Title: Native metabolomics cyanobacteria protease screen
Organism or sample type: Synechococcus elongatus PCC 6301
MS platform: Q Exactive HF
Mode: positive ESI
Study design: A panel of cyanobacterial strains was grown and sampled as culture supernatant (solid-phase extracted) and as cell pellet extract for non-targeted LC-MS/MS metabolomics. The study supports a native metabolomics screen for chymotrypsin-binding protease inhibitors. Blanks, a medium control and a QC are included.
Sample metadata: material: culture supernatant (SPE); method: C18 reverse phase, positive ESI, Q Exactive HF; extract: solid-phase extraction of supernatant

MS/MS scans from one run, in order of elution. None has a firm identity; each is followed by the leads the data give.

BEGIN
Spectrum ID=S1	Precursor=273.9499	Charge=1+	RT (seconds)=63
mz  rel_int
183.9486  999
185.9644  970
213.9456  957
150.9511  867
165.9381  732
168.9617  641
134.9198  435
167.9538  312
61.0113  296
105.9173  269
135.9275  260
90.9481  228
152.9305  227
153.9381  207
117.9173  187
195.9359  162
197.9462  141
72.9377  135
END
Likely inorganic or metal-containing ion. (p = 0.80)

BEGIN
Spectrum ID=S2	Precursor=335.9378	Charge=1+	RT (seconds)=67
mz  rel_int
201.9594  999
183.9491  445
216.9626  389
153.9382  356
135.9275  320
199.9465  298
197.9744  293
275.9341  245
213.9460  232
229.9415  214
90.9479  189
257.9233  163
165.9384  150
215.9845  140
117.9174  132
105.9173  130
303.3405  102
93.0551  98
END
Likely inorganic or metal-containing ion. (p = 0.65)

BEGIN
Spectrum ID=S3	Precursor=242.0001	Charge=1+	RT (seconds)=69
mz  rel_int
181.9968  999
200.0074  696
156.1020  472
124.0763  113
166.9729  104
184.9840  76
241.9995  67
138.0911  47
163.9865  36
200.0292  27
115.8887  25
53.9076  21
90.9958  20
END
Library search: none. Formula: undetermined.
